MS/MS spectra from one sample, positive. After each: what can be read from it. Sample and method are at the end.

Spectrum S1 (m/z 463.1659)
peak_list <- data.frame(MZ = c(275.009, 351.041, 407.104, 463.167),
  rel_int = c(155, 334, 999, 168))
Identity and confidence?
Neutral losses: C4H8 to 407.104. Formula candidates: C20H33O8P2+ (score 0.31, explains 100%). Elutes at 4.3 min.

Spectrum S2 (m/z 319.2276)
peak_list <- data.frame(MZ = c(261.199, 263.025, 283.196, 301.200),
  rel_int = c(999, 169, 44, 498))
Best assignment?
Ion formula C20H31O3+; adduct and structure open. This scan alone may not settle the call. Some main peaks are unassigned, so the spectrum may be mixed. Elutes at 5.1 min.

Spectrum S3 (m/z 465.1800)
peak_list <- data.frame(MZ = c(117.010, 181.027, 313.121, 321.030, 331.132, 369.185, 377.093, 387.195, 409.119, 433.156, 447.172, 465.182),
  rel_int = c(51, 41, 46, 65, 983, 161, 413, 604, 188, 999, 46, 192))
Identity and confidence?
Neutral losses: C4H8 to 409.119. Formula candidates: C20H35O8P2+ (score 0.33, explains 98%). Elutes at 4.4 min.

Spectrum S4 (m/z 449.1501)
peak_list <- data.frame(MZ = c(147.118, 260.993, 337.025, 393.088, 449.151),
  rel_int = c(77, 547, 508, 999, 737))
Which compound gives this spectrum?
Neutral losses: C4H8 to 393.088. By mass alone: 147.118 C11H15+. Formula candidates: C19H31O8P2+ (score 0.43, explains 100%); C24H27NaO5P+ (score 0.09, explains 100%). Elutes at 5.5 min.

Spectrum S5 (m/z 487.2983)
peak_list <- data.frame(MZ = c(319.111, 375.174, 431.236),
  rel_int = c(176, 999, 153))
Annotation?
Neutral losses: C4H8 to 431.236. Tentatively CC(C)(C)c1cc2c(c(C(C)(C)C)c1)OP(=O)(O)Oc1c(cc(C(C)(C)C)cc1C(C)(C)C)C2 (C29H43O4P, [M+H]+). Class: Organic phosphoric acids and derivatives. Estimated probability 0.53. Elutes at 5.0 min.
Chance of each structure for C29H43O4P [M+H]+: CC(C)(C)c1cc2c(c(C(C)(C)C)c1)OP(=O)(O)Oc1c(cc(C(C)(C)C)cc1C(C)(C)C)C2, p=0.53; CC(C)(C)c1ccc2c(C(C)(C)C)c1Cc1c(C(C)(C)C)ccc(c1C(C)(C)C)OP(=O)(O)O2, p=0.04; COP1(=O)Oc2c(cc(C(C)(C)C)cc2C(C)(C)C)-c2cc(C(C)(C)C)cc(C(C)(C)C)c2O1, p=0.04; CC(C)(C)c1cc2c(c(C(C)(C)C)c1)Cc1c(cc(C(C)(C)C)cc1C(C)(C)C)OP(=O)(O)O2, p=0.04; other, p=0.35

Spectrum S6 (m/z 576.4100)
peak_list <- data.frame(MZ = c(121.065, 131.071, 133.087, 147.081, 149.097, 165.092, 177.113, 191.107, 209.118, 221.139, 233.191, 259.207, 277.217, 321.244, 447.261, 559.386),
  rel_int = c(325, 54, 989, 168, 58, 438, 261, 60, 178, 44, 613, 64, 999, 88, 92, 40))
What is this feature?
Tentatively Anapoe-X-114, CC(C)(C)CC(C)(C)c1ccc(OCCOCCOCCOCCOCCOCCOCCOCCO)cc1 (C30H54O9, [M+NH4]+). Class: Benzene and substituted derivatives. Estimated probability 0.61. Elutes at 5.8 min.
Chance of each structure for C30H54O9 [M+NH4]+: Anapoe-X-114, CC(C)(C)CC(C)(C)c1ccc(OCCOCCOCCOCCOCCOCCOCCOCCO)cc1, p=0.61; other, p=0.39

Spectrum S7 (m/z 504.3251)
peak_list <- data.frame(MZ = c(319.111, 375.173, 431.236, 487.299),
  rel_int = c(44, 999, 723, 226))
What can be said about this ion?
Neutral losses: NH3 to 487.299. Ion formula probably C29H47NO4P+. Estimated probability 0.59. Elutes at 5.5 min.
Chance of each structure for C29H43O4P [M+NH4]+: CC(C)(C)c1cc2c(c(C(C)(C)C)c1)OP(=O)(O)Oc1c(cc(C(C)(C)C)cc1C(C)(C)C)C2, p=0.47; other, p=0.53

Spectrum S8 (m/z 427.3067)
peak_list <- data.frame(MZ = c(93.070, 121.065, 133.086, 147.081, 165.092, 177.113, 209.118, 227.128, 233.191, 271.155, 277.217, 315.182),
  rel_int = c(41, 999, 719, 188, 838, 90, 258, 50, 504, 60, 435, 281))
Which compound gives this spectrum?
Tentatively CC(C)(C)CC(C)(C)c1ccc(OCCOCCOCCOCCOCCO)cc1 (C24H42O6, [M+H]+). Class: Benzene and substituted derivatives. Estimated probability 0.69. Elutes at 6.1 min.
Chance of each structure for C24H42O6 [M+H]+: CC(C)(C)CC(C)(C)c1ccc(OCCOCCOCCOCCOCCO)cc1, p=0.69; CCCCCC(C)(C)c1ccc(OCCOCCOCCOCCOCCO)cc1, p=0.04; other, p=0.27

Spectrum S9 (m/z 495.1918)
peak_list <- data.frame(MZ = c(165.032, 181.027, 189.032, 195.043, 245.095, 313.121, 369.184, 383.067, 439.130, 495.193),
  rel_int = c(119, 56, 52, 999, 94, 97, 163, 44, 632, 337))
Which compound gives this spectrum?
Neutral losses: C4H8 to 439.130. Formula candidates: C21H37O9P2+ (score 0.87, explains 98%). Top candidate: [M+H]+ of C21H36O9P2. Elutes at 4.7 min.

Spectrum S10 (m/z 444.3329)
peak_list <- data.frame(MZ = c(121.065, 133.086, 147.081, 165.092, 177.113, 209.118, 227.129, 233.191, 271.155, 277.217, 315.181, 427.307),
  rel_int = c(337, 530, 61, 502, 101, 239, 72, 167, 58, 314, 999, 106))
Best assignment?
Neutral losses: NH3 to 427.307. [M+NH4]+ of C24H42O6, probably CC(C)(C)CC(C)(C)c1ccc(OCCOCCOCCOCCOCCO)cc1. Class: Benzene and substituted derivatives. Estimated probability 0.71. Elutes at 6.0 min.
Chance of each structure for C24H42O6 [M+NH4]+: CC(C)(C)CC(C)(C)c1ccc(OCCOCCOCCOCCOCCO)cc1, p=0.71; CCCCCC(C)(C)c1ccc(OCCOCCOCCOCCOCCO)cc1, p=0.04; other, p=0.25

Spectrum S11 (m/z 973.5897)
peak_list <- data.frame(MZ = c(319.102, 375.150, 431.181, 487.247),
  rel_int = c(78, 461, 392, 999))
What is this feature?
Ion formula probably C58H87O8P2+. This scan alone may not settle the call. Elutes at 5.9 min.

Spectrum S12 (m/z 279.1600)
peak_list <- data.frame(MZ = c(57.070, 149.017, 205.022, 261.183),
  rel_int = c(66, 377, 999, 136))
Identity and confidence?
Ion formula C16H23O4+; adduct and structure open. This scan alone may not settle the call. Some main peaks are unassigned, so the spectrum may be mixed. Elutes at 5.9 min.

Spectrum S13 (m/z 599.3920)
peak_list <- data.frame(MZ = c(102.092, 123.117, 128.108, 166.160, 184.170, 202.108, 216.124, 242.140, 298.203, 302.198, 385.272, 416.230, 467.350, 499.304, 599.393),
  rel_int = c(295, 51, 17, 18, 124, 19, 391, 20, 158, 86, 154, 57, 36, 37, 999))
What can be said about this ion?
By mass alone: 123.117 C9H15+, 102.092 C5H12NO+. Formula candidates: C31H55N2O9+ (score 0.35, explains 98%). Elutes at 4.3 min.

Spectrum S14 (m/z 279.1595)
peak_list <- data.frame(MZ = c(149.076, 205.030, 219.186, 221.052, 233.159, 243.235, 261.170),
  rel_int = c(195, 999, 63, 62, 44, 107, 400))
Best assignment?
Ion formula C16H23O4+; adduct and structure open. This scan alone may not settle the call. Some main peaks are unassigned, so the spectrum may be mixed. Elutes at 4.9 min.

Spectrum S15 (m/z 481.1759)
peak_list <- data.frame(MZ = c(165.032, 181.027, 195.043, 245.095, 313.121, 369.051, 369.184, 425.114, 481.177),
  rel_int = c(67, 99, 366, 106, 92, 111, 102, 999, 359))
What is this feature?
Neutral losses: C4H8 to 425.114. Formula candidates: C20H35O9P2+ (score 0.46, explains 100%); C25H31NaO6P+ (score 0.23, explains 100%). Elutes at 5.1 min.

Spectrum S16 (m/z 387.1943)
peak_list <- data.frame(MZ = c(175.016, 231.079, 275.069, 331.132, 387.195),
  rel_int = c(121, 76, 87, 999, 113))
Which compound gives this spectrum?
Neutral losses: C4H8 to 331.132. Formula candidates: C19H32O6P+ (score 0.38, explains 100%). Elutes at 4.4 min.

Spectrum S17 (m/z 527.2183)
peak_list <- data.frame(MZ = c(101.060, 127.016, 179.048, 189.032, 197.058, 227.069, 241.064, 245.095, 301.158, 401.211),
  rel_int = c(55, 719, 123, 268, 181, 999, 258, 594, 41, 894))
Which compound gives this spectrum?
C22H41O10P2+; most likely C22H40O10P2 as [M+H]+. No structure assigned. Estimated probability 0.81. Elutes at 4.4 min.
Chance of each structure for C22H40O10P2 [M+H]+: COP(=O)(OC)OCC(CO)(CO)COP(=O)(OC)Oc1ccc(C(C)(C)C)cc1C(C)(C)C (in silico), p=0.14; other, p=0.86

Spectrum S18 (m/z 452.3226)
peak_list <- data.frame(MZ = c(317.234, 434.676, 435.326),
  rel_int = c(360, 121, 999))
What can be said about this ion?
Ion formula C22H46NO8+; adduct and structure open. This scan alone may not settle the call. Some main peaks are unassigned, so the spectrum may be mixed. Elutes at 4.9 min.

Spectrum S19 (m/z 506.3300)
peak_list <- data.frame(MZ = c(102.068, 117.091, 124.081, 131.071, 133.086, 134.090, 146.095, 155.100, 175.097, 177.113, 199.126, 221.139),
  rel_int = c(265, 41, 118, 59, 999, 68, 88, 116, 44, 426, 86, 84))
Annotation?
By mass alone: 133.086 C6H13O3+, 131.071 C6H11O3+. Elutes at 5.7 min.

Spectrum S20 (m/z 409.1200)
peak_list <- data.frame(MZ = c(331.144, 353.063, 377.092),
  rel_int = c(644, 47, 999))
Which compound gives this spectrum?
Reads as metal adduct ion. This scan alone may not settle the call. Estimated probability 0.79. Elutes at 4.3 min.

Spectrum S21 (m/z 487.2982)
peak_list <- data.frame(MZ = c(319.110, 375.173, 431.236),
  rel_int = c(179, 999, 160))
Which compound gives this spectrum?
Neutral losses: C4H8 to 431.236. Tentatively CC(C)(C)c1cc2c(c(C(C)(C)C)c1)OP(=O)(O)Oc1c(cc(C(C)(C)C)cc1C(C)(C)C)C2 (C29H43O4P, [M+H]+). Class: Organic phosphoric acids and derivatives. Estimated probability 0.54. Elutes at 5.3 min.
Chance of each structure for C29H43O4P [M+H]+: CC(C)(C)c1cc2c(c(C(C)(C)C)c1)OP(=O)(O)Oc1c(cc(C(C)(C)C)cc1C(C)(C)C)C2, p=0.54; CC(C)(C)c1ccc2c(C(C)(C)C)c1Cc1c(C(C)(C)C)ccc(c1C(C)(C)C)OP(=O)(O)O2, p=0.04; COP1(=O)Oc2c(cc(C(C)(C)C)cc2C(C)(C)C)-c2cc(C(C)(C)C)cc(C(C)(C)C)c2O1, p=0.04; CC(C)(C)c1cc2c(c(C(C)(C)C)c1)Cc1c(cc(C(C)(C)C)cc1C(C)(C)C)OP(=O)(O)O2, p=0.04; other, p=0.34

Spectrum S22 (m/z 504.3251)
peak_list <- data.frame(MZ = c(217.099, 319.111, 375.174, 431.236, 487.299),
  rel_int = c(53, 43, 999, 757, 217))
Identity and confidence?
Neutral losses: NH3 to 487.299. Ion formula probably C29H47NO4P+. Estimated probability 0.59. Elutes at 5.0 min.
Chance of each structure for C29H43O4P [M+NH4]+: CC(C)(C)c1cc2c(c(C(C)(C)C)c1)OP(=O)(O)Oc1c(cc(C(C)(C)C)cc1C(C)(C)C)C2, p=0.47; other, p=0.53

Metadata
Acquired on: LTQ Velos ETD
Preparation in this study: Modified Folch (MPLEx) extraction of 200 µL CSF; lipids reconstituted in methanol, CSH C18 UPLC, Velos-ETD Orbitrap, positive mode, HCD and CID fragmentation.
Run type: pooled QC
Method: lipidomics LC-MS/MS positive mode
Title: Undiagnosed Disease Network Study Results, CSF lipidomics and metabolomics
